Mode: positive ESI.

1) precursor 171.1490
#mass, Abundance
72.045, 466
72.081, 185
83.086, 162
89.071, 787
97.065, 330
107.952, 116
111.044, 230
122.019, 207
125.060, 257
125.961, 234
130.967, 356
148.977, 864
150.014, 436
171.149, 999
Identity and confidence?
The ion is C9H19N2O+. Retention 1.1 min.

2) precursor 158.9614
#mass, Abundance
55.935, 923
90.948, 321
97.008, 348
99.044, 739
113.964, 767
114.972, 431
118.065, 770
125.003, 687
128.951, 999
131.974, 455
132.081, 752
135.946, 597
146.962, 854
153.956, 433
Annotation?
Likely iron adduct ion: FeC3H5NO3+. Retention 1.1 min.

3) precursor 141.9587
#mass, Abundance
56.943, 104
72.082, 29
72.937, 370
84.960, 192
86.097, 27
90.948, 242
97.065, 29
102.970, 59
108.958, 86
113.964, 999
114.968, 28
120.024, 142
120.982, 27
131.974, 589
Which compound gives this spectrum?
Reads as inorganic or metal-containing ion. Retention 1.1 min.

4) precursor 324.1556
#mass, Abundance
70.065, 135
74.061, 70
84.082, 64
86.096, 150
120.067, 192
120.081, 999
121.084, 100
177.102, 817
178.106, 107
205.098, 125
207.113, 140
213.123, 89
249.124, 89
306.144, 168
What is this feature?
[M+H]+ of C15H21N3O5; a weak lead is Gly-Phe-Thr, CC(O)C(NC(=O)C(Cc1ccccc1)NC(=O)CN)C(=O)O or something close to it. Retention 1.1 min.
Peak assignments: 306.144 = C15H20N3O4+ (H2O lost); 249.124 = C13H17N2O3+ (C2H5NO2 lost); 213.123 = C10H17N2O3+; 207.113 = C11H15N2O2+; 205.098 = C11H13N2O2+; 177.102 = C10H13N2O+; 120.081 = C8H10N+; 86.096 = C5H12N+; 84.082 = C5H10N+; 74.061 = C3H8NO+; 70.065 = C4H8N+
Possible structures for C15H21N3O5 [M+H]+ (probability): 0.59 Gly-Phe-Thr, CC(O)C(NC(=O)C(Cc1ccccc1)NC(=O)CN)C(=O)O; 0.05 Phe-Gly-Thr, CC(O)C(NC(=O)CNC(=O)C(N)Cc1ccccc1)C(=O)O; 0.36 not listed

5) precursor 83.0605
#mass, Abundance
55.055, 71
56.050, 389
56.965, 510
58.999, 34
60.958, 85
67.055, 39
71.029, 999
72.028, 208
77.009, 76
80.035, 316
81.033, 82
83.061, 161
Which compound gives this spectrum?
Best ion formula, uncertain: C4H7N2+. The call may need more than this one scan. Much of the strong signal is not assigned to this ion. Retention 1.2 min.

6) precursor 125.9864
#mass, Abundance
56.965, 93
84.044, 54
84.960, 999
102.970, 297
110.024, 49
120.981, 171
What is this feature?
Likely calcium adduct ion: CaC3H4NO2+. Retention 1.2 min.

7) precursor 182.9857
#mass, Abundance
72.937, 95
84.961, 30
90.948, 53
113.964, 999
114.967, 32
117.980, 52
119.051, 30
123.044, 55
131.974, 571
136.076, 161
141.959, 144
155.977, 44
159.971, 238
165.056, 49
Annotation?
Reads as inorganic or metal-containing ion. Retention 1.2 min.

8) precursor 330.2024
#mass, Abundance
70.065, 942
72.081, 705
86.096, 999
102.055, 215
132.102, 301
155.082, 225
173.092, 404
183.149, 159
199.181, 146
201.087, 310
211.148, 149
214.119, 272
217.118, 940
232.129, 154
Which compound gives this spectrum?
Ion C15H28N3O5+, likely [M+H]+ of C15H27N3O5; structure open. Retention 1.2 min.
Peak assignments: 232.129 = C9H18N3O4+ (C6H10O lost); 217.118 = C9H17N2O4+; 214.119 = C9H16N3O3+; 201.087 = C8H13N2O4+; 199.181 = C11H23N2O+; 183.149 = C10H19N2O+; 173.092 = C7H13N2O3+; 155.082 = C7H11N2O2+; 132.102 = C6H14NO2+; 102.055 = C4H8NO2+; 86.096 = C5H12N+; 72.081 = C4H10N+; 70.065 = C4H8N+

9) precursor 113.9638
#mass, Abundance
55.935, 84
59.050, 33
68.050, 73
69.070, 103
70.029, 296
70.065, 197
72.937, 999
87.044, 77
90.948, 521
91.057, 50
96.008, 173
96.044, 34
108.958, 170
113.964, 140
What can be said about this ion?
Likely iron adduct ion: FeC2H4NO+. Retention 1.2 min.

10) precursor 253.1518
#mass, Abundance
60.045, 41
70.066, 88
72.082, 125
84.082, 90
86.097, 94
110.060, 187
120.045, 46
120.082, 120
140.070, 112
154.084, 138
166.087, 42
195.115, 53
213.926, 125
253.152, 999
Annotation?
Ion C11H22N2NaO3+, likely [M+Na]+ of C11H22N2O3; structure open. Likely class: Carboxylic acids and derivatives. Retention 1.3 min.
Peak assignments: 253.152 = precursor; 166.087 = C9H12NO2+ (C2H10NNaO lost); 154.084 = C6H13NNaO2+ (C5H9NO lost); 140.070 = C7H10NO2+; 120.045 = C7H6NO+; 110.060 = C6H8NO+; 86.097 = C5H12N+; 84.082 = C5H10N+; 72.082 = C4H10N+; 70.066 = C4H8N+; 60.045 = C2H6NO+

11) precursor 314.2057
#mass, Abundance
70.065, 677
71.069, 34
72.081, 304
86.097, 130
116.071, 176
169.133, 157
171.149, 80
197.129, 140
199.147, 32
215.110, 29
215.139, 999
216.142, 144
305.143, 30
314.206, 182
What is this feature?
Ion C15H28N3O4+, likely [M+H]+ of C15H27N3O4; structure open. Retention 1.3 min.
Peak assignments: 314.206 = precursor; 215.139 = C10H19N2O3+ (C5H9NO lost); 197.129 = C10H17N2O2+; 171.149 = C9H19N2O+; 169.133 = C9H17N2O+; 116.071 = C5H10NO2+; 86.097 = C5H12N+; 72.081 = C4H10N+; 70.065 = C4H8N+

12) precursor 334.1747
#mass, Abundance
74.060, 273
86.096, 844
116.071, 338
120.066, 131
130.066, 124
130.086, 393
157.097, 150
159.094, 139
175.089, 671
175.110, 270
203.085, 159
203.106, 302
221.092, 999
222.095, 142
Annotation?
Best ion formula, uncertain: C17H24N3O4+. A better scan would help confirm this. Retention 1.3 min.
Peak assignments: 221.092 = C11H13N2O3+; 203.106 = C13H15O2+; 203.085 = C16H11+; 175.110 = C10H13N3+•; 157.097 = C7H13N2O2+; 130.086 = C6H12NO2+; 130.066 = C9H8N+; 120.066 = C4H10NO3+; 116.071 = C5H10NO2+; 86.096 = C5H12N+; 74.060 = C3H8NO+
Possible structures for C17H23N3O4 [M+H]+ (probability): 0.09 CC(C)CC(NC(=O)C(N)CC1C(=O)Nc2ccccc21)C(=O)O; 0.05 CC(C)CC(N)C(=O)NC(CC1C(=O)Nc2ccccc21)C(=O)O (in silico); 0.86 not listed

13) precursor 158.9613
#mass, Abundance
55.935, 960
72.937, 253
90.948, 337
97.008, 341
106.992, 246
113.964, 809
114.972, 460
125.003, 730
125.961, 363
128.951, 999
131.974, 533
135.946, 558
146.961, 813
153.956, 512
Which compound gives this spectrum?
Reads as inorganic or metal-containing ion. Retention 1.3 min.

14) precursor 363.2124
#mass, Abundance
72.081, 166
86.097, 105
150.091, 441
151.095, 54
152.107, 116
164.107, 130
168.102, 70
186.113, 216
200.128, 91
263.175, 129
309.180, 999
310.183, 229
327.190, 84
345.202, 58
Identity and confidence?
Ion C16H31N2O7+, likely [M+H]+ of C16H30N2O7; structure open. Retention 1.3 min.
Peak assignments: 345.202 = C16H29N2O6+ (H2O lost); 327.190 = C16H27N2O5+ (2 H2O lost); 309.180 = C16H25N2O4+ (3 H2O lost); 263.175 = C15H23N2O2+; 200.128 = C10H18NO3+; 186.113 = C9H16NO3+; 168.102 = C9H14NO2+; 164.107 = C10H14NO+; 152.107 = C9H14NO+; 150.091 = C9H12NO+; 86.097 = C5H12N+; 72.081 = C4H10N+

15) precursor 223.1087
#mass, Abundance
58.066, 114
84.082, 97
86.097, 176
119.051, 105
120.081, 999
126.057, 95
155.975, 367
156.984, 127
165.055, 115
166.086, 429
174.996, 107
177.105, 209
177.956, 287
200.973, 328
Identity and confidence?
Likely Glycyl-phenylalanine, NCC(=O)NC(Cc1ccccc1)C(=O)O or a close isomer (C11H14N2O3, [M+H]+). Likely class: Carboxylic acids and derivatives. Retention 1.3 min.
Peak assignments: 166.086 = C9H12NO2+ (C2H3NO lost); 165.055 = C9H9O3+ (C2H6N2 lost); 120.081 = C8H10N+; 86.097 = C5H12N+; 84.082 = C5H10N+; 58.066 = C3H8N+
Possible structures for C11H14N2O3 [M+H]+ (probability): 0.82 Glycyl-phenylalanine, NCC(=O)NC(Cc1ccccc1)C(=O)O; 0.18 not listed

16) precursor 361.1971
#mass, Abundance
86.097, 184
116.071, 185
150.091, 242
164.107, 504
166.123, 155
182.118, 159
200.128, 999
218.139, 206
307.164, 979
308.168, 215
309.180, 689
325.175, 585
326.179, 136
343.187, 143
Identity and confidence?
Ion C16H29N2O7+, likely [M+H]+ of C16H28N2O7; structure open. Retention 1.3 min.
Peak assignments: 343.187 = C16H27N2O6+ (H2O lost); 325.175 = C16H25N2O5+ (2 H2O lost); 307.164 = C16H23N2O4+ (3 H2O lost); 218.139 = C10H20NO4+; 200.128 = C10H18NO3+; 182.118 = C10H16NO2+; 166.123 = C10H16NO+; 164.107 = C10H14NO+; 150.091 = C9H12NO+; 116.071 = C5H10NO2+; 86.097 = C5H12N+

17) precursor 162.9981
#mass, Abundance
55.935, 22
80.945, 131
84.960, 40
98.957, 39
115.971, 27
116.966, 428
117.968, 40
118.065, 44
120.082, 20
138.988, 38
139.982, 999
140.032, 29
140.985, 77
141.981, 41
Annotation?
Reads as inorganic or metal-containing ion. Retention 1.3 min.

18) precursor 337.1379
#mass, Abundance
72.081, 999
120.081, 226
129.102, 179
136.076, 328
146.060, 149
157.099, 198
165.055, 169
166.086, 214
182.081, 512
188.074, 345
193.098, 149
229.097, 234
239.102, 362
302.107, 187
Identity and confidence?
Ion C16H21N2O6+, likely [M+H]+ of C16H20N2O6; structure open. Likely class: Carboxylic acids and derivatives. A better scan would help confirm this. Retention 1.3 min.
Peak assignments: 239.102 = C11H15N2O4+ (C5H6O2 lost); 229.097 = C13H13N2O2+; 193.098 = C10H13N2O2+; 182.081 = C9H12NO3+; 166.086 = C9H12NO2+; 165.055 = C9H9O3+; 146.060 = C9H8NO+; 136.076 = C8H10NO+; 129.102 = C6H13N2O+; 120.081 = C8H10N+; 72.081 = C4H10N+

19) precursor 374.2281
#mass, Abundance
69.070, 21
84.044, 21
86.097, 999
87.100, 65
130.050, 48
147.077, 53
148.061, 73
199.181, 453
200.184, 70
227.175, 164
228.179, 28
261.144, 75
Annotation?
Ion C17H32N3O6+, likely [M+H]+ of C17H31N3O6; structure open. Retention 1.3 min.
Peak assignments: 261.144 = C11H21N2O5+; 227.175 = C12H23N2O2+; 199.181 = C11H23N2O+; 148.061 = C5H10NO4+; 147.077 = C5H11N2O3+; 130.050 = C5H8NO3+; 86.097 = C5H12N+
Possible structures for C17H31N3O6 [M+H]+ (probability): 0.11 Leu-Leu-Glu, CC(C)CC(N)C(=O)NC(CC(C)C)C(=O)NC(CCC(=O)O)C(=O)O; 0.06 Ile-Leu-Glu, CCC(C)C(N)C(=O)NC(CC(C)C)C(=O)NC(CCC(=O)O)C(=O)O; 0.04 Ile-Ile-Glu, CCC(C)C(N)C(=O)NC(C(=O)NC(CCC(=O)O)C(=O)O)C(C)CC; 0.79 not listed

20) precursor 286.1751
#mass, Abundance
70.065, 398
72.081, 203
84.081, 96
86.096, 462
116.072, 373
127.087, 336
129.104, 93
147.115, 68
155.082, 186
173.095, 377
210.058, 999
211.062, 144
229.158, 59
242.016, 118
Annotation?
Ion C13H24N3O4+, likely [M+H]+ of C13H23N3O4; structure open. Retention 1.4 min.
Peak assignments: 173.095 = C10H11N3+•; 155.082 = C7H11N2O2+; 127.087 = C6H11N2O+; 86.096 = C5H12N+; 84.081 = C5H10N+; 72.081 = C4H10N+; 70.065 = C4H8N+

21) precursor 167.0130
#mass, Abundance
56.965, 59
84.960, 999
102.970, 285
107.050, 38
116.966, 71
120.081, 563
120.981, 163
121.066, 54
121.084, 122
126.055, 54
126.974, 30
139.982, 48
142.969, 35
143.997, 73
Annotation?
Likely calcium adduct ion: CaC5H7N2O2+. Retention 1.4 min.

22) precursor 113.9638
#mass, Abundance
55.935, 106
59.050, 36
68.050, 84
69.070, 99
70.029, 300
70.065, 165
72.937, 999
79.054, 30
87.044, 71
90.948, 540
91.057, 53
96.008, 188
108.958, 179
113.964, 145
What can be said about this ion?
Likely iron adduct ion: FeC2H4NO+. Retention 1.4 min.

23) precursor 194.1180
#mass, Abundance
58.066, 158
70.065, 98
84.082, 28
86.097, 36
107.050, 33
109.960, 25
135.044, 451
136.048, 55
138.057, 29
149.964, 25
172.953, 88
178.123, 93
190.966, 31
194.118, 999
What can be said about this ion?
Ion C11H16NO2+, likely [M+H]+ of C11H15NO2; structure open. Retention 1.4 min.
Peak assignments: 194.118 = precursor; 135.044 = C8H7O2+ (C3H9N lost); 86.097 = C5H12N+; 84.082 = C5H10N+; 70.065 = C4H8N+; 58.066 = C3H8N+

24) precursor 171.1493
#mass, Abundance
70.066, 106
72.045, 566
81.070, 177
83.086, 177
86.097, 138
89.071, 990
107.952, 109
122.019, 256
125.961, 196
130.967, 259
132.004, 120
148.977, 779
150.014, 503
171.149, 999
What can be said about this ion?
[M+H]+ of C9H18N2O; a weak lead is 3-Cyclohexyl-1,1-dimethylurea, CN(C)C(=O)NC1CCCCC1 or something close to it. Retention 1.4 min.

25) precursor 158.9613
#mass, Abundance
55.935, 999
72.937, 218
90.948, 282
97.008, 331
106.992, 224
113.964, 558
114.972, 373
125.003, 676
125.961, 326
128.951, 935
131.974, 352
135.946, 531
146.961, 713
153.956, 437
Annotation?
Reads as inorganic or metal-containing ion. Retention 1.5 min.

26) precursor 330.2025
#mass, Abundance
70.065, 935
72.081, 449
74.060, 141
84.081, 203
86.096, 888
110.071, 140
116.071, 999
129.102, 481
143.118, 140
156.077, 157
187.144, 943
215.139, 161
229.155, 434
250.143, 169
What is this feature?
Ion C15H28N3O5+, likely [M+H]+ of C15H27N3O5; structure open. Likely class: Carboxylic acids and derivatives. Retention 1.5 min.
Peak assignments: 250.143 = C14H20NO3+ (CH8N2O2 lost); 229.155 = C11H21N2O3+; 215.139 = C10H19N2O3+; 187.144 = C9H19N2O2+; 156.077 = C6H10N3O2+; 143.118 = C7H15N2O+; 129.102 = C6H13N2O+; 116.071 = C5H10NO2+; 110.071 = C5H8N3+; 86.096 = C5H12N+; 84.081 = C5H10N+; 74.060 = C3H8NO+; 72.081 = C4H10N+; 70.065 = C4H8N+
Possible structures for C15H27N3O5 [M+H]+ (probability): 0.18 Thr-Ile-Pro, CCC(C)C(NC(=O)C(N)C(C)O)C(=O)N1CCCC1C(=O)O; 0.04 Thr-Pro-Ile, CCC(C)C(NC(=O)C1CCCN1C(=O)C(N)C(C)O)C(=O)O; 0.78 not listed

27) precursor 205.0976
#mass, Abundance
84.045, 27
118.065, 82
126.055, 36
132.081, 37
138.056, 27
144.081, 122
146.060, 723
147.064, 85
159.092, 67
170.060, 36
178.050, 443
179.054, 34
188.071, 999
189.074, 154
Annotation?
Likely Tryptophan, NC(Cc1c[nH]c2ccccc12)C(=O)O (C11H12N2O2, [M+H]+). Likely class: Indoles and derivatives. Retention 1.5 min.
Peak assignments: 188.071 = C11H10NO2+ (NH3 lost); 159.092 = C10H11N2+ tryptophan immonium; 146.060 = C9H8NO+ (C2H5NO lost); 144.081 = C10H10N+ (CH3NO2 lost); 118.065 = C8H8N+ (piece *c1c[nH]c2ccccc12)
Possible structures for C11H12N2O2 [M+H]+ (probability): 0.88 Tryptophan, NC(Cc1c[nH]c2ccccc12)C(=O)O; 0.12 not listed

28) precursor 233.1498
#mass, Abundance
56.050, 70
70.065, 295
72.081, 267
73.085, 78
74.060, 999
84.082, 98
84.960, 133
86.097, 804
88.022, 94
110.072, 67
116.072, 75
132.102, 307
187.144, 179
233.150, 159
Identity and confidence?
Ion C10H21N2O4+, likely [M+H]+ of C10H20N2O4; structure open. Likely class: Carboxylic acids and derivatives. Retention 1.5 min.
Peak assignments: 233.150 = precursor; 187.144 = C9H19N2O2+ (CH2O2 lost); 132.102 = C6H14NO2+; 116.072 = C5H10NO2+; 86.097 = C5H12N+; 84.082 = C5H10N+; 74.060 = C3H8NO+; 72.081 = C4H10N+; 70.065 = C4H8N+; 56.050 = C3H6N+
Possible structures for C10H20N2O4 [M+H]+ (probability): 0.07 Threonylleucine, CC(C)CC(NC(=O)C(N)C(C)O)C(=O)O; 0.06 Thr-Ile, CCC(C)C(NC(=O)C(N)C(C)O)C(=O)O; 0.87 not listed

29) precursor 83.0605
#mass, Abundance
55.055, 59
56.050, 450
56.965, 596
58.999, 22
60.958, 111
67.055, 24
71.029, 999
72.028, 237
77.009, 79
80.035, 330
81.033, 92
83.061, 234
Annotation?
Best ion formula, uncertain: C4H7N2+. The call may need more than this one scan. Much of the strong signal is not assigned to this ion. Retention 1.5 min.

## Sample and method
Sample origin: Mus musculus
MS platform: Q-Exactive
Study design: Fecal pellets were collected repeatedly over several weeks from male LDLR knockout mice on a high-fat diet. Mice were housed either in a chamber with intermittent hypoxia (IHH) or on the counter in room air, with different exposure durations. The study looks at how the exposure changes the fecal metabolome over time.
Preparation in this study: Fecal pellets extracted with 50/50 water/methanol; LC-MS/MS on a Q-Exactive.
Time: collection 2
Latitude and longitude as deposited: 32.84 N, 117.26 W
Extract: 50/50 water/methanol
Medium: high-fat diet
Material: feces
Treatment: intermittent hypoxia (IHH)
Cage: 10
Dose: 4 weeks
Setting: In chamber
Genotype: LDLR knockout
Title: Mouse Fecal Metabolites
